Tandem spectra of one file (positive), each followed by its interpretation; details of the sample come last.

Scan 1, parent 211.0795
- +++ (>50%): 149.0592 [C9H9O2+ (loss of C2H6S)]
- ++ (15-50%): 105.0322; 211.0828
- + (<15%): 84.9586; 106.0316; 150.0605; 151.0710; 152.1365; 153.0918 [C9H13O2+ (loss of C2H2S)]; 179.0032; 196.0046; 199.9812; 204.9632; 209.0609
-> Ion C11H15O2S+, likely [M]+ of C11H15O2S; structure open. This scan alone may not settle the call. Observed at 79 s.
Chance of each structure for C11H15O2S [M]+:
C[S+](C)CCOC(=O)c1ccccc1 (in silico), p=0.18
other, p=0.82

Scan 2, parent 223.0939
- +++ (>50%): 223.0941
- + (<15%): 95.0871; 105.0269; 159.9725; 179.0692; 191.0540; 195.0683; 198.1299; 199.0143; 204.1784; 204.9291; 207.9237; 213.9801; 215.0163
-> Ion formula probably C10H16NaO4+. This scan alone may not settle the call. Observed at 91 s.

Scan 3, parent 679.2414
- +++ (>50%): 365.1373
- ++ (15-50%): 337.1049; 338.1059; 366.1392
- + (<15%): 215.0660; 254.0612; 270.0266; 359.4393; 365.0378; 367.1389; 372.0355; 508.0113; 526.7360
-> Ion formula probably C35H35N8O5S+. This scan alone may not settle the call. Observed at 91 s.
Chance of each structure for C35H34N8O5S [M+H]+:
[C-]#[N+]C(=Cc1cc2c(s1)-c1ccc(N(C)CCOC(=O)NCc3ccc(COc4nc(N)nc5nc[nH]c45)cc3)cc1C2(C)C)C(=O)OC, p=0.19
COC(=O)C(C#N)=Cc1cc2c(s1)-c1ccc(N(C)CCOC(=O)NCc3ccc(COc4nc(N)nc5nc[nH]c45)cc3)cc1C2(C)C, p=0.07
other, p=0.74

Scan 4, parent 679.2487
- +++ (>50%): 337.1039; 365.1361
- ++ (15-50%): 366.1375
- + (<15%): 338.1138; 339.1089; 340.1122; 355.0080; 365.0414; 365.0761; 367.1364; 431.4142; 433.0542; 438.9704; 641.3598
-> Ion formula probably C35H35N8O5S+. This scan alone may not settle the call. Observed at 92 s.
Chance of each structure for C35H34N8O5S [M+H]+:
[C-]#[N+]C(=Cc1cc2c(s1)-c1ccc(N(C)CCOC(=O)NCc3ccc(COc4nc(N)nc5nc[nH]c45)cc3)cc1C2(C)C)C(=O)OC, p=0.14
COC(=O)C(C#N)=Cc1cc2c(s1)-c1ccc(N(C)CCOC(=O)NCc3ccc(COc4nc(N)nc5nc[nH]c45)cc3)cc1C2(C)C, p=0.05
other, p=0.81

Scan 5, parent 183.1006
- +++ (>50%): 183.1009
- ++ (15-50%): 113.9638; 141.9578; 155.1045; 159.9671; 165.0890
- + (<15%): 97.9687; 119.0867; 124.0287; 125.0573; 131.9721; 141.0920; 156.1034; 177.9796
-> The ion is C10H15O3+. This scan alone may not settle the call. Observed at 93 s.

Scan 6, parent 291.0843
- +++ (>50%): 123.0433 [C7H7O2+ (loss of C8H8O4)]; 139.0389 [C7H7O3+ (loss of C8H8O3)]; 291.0858 [C15H15O6+ precursor]
- ++ (15-50%): 147.0444 [C9H7O2+ (loss of C6H8O4)]; 165.0520
- + (<15%): 83.0355; 105.0324 [C7H5O+ (loss of C8H10O5)]; 161.0598 [C10H9O2+ (loss of C5H6O4)]; 166.0554; 177.0346; 181.0449; 189.0542 [C11H9O3+ (loss of C4H6O3)]; 207.0672; 272.7798
-> The ion is C15H15O6+. This scan alone may not settle the call. Observed at 96 s.
Chance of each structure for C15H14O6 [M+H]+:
epicatechin, Oc1cc(O)c2c(c1)OC(c1ccc(O)c(O)c1)C(O)C2, p=0.07
O=C1C=CC(C2Oc3cc(O)cc(O)c3CC2O)CC1=O, p=0.07
other, p=0.86

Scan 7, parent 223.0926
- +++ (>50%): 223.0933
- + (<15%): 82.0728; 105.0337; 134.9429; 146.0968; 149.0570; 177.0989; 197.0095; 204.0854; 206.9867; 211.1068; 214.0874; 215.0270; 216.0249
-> Ion formula probably C10H16NaO4+. This scan alone may not settle the call. Observed at 97 s.

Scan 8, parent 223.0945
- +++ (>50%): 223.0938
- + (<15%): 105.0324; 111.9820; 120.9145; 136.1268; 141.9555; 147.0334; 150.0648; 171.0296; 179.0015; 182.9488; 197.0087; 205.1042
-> Ion formula probably C10H16NaO4+. This scan alone may not settle the call. Observed at 98 s.

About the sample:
Organism or sample type: Homo sapiens
Mass spectrometer: maXis
Material: feces
Dataset: Danone fermentation study
Keywords: fecal, fermentation, fermented foods
